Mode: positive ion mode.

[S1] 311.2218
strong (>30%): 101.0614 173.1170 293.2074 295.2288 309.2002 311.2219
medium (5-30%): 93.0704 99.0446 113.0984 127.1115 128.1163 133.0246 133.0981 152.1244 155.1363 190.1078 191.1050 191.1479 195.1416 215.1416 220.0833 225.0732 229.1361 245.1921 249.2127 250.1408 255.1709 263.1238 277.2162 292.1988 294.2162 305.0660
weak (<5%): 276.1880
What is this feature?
Ion formula probably C18H31O4+. RT = 268 s

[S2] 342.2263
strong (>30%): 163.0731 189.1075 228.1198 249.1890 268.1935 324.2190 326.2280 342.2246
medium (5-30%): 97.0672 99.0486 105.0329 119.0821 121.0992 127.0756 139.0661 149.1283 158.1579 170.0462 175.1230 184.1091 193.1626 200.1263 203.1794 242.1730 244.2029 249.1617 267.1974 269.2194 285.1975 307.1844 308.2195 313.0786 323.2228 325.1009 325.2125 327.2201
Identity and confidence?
Ion formula probably C18H32NO5+. Much of the strong signal is not assigned to this ion. RT = 269 s

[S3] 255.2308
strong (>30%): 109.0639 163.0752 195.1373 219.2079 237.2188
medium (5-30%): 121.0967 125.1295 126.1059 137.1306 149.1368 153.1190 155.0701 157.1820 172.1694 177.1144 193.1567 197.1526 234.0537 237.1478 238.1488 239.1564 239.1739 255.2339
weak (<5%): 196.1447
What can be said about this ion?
Likely formula C16H30O2 ([M+H]+, ion C16H31O2+). Much of the strong signal is not assigned to this ion. RT = 269 s

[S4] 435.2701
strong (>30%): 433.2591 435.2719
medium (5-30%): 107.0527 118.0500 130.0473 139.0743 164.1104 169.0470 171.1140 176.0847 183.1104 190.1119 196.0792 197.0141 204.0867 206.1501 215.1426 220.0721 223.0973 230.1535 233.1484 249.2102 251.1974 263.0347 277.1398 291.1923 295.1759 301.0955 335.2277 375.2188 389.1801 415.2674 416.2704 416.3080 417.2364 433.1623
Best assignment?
Ion formula probably C25H39O6+. A better scan would help confirm this. RT = 269 s

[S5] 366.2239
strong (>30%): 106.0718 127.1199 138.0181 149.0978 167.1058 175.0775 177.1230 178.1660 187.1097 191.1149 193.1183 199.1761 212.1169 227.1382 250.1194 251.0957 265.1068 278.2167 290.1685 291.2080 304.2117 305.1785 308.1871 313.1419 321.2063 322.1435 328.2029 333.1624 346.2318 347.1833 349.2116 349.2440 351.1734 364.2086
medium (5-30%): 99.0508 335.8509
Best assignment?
Ion formula probably C18H33NNaO5+. Another ion of the same compound would help confirm this. RT = 271 s

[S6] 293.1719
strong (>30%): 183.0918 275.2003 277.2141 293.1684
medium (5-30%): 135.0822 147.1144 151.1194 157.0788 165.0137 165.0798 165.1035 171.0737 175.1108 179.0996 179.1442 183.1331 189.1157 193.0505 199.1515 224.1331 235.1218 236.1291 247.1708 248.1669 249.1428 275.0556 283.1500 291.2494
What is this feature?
Ion formula probably C15H26NaO4+. A better scan would help confirm this. Much of the strong signal is not assigned to this ion. RT = 272 s

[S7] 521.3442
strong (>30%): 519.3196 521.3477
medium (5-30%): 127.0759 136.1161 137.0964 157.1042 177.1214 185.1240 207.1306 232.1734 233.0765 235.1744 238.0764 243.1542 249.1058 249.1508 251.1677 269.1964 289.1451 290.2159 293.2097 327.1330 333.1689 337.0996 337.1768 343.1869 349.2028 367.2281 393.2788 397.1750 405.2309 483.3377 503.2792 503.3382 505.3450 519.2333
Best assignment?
By mass alone: 137.0964 C9H13O+, 127.0759 C7H11O2+. Formula: undetermined. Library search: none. RT = 273 s

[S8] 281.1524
strong (>30%): 211.0742 [C14H11O2+ (C5H10 lost)] 281.1519 [C19H21O2+ precursor]
medium (5-30%): 83.0484 [C5H7O+] 91.0552 107.0468 115.0521 117.0687 [C9H9+] 119.0862 [C9H11+] 121.0660 123.0458 133.0638 [C9H9O+] 147.0793 [C10H11O+] 151.1440 157.0992 [C12H13+] 163.0770 165.1305 167.0865 171.1120 179.0841 [C14H11+] 187.1109 [C13H15O+ (C6H6O lost)] 188.1152 199.0728 [C13H11O2+ (C6H10 lost)] 207.0871 214.0950 221.1304 [C17H17+ (C2H4O2 lost)] 226.0899 239.1042 [C16H15O2+ (C3H6 lost)] 247.1700 263.1437 [C19H19O+ (H2O lost)] 266.1245 279.2381
weak (<5%): 131.0939 197.0503 205.0580 225.0897 [C15H13O2+ (C4H8 lost)] 258.0690
Which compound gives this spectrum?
Likely formula C19H20O2 ([M+H]+, ion C19H21O2+). (p = 0.72). RT = 273 s

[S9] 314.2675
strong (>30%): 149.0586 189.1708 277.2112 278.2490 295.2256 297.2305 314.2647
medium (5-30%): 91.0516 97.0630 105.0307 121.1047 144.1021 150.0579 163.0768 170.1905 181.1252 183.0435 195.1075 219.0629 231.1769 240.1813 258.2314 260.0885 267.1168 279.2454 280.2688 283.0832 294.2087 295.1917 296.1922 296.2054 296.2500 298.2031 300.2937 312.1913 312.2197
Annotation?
Ion formula probably C18H36NO3+. Much of the strong signal is not assigned to this ion. RT = 273 s

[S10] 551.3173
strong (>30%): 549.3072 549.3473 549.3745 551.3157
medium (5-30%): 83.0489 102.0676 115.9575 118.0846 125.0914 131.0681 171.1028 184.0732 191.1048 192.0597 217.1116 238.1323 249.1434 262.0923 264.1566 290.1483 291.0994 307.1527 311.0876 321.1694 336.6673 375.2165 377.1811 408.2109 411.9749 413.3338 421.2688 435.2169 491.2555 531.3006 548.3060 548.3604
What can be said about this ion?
By mass alone: 118.0846 C5H12NO2+. Formula: undetermined. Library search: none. RT = 274 s

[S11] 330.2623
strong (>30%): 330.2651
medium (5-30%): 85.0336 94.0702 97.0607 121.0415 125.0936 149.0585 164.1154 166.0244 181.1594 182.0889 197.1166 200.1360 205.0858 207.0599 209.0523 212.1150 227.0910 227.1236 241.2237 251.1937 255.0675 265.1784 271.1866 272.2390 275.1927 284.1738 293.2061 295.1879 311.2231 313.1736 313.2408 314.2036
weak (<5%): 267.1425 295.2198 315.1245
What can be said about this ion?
Ion formula probably C18H36NO4+. RT = 275 s

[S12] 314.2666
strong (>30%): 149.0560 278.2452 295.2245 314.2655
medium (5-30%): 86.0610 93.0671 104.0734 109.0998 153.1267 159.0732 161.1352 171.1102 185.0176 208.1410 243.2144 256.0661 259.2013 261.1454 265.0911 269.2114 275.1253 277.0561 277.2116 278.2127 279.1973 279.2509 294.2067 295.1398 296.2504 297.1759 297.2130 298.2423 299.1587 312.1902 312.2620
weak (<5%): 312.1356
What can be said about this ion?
Ion formula probably C18H36NO3+. Much of the strong signal is not assigned to this ion. RT = 275 s

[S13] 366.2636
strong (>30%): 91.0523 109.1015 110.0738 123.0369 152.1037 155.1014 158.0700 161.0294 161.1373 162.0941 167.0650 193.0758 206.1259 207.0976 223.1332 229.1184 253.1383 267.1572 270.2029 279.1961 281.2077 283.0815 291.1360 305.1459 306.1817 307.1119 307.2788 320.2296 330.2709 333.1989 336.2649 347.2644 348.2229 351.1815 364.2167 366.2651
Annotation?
Ion formula probably C21H36NO4+. A better scan would help confirm this. Much of the strong signal is not assigned to this ion. RT = 275 s

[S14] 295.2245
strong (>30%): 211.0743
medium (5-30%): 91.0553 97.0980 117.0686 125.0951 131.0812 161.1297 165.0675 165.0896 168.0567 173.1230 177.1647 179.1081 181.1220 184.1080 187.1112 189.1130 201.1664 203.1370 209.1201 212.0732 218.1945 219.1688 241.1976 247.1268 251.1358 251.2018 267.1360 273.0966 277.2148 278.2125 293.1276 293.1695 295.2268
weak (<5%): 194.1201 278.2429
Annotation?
Composition C18H31O3+; not identified further. A better scan would help confirm this. Much of the strong signal is not assigned to this ion. RT = 275 s

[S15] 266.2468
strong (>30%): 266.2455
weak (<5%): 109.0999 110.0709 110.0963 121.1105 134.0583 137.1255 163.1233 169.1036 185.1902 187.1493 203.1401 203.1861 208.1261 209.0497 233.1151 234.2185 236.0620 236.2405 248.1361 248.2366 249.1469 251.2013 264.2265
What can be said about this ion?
Ion formula probably C17H32NO+. RT = 276 s

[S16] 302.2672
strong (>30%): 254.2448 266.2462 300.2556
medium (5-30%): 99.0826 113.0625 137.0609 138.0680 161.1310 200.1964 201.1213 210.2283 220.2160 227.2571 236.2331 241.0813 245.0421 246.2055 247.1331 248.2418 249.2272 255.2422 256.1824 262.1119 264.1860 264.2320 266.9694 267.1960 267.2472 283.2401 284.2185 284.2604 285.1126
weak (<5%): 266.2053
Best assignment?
Ion formula probably C17H36NO3+. RT = 278 s

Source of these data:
Source: Homo sapiens
Acquired on: maXis
Preparation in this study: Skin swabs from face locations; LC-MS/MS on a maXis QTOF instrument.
Treatment: Colgate facial cleanser
Time: day 1, 0 hours after first use
Material: facial skin swab
Title: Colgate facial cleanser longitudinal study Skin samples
Keywords: Facial cleanser, skin, temporal
Repository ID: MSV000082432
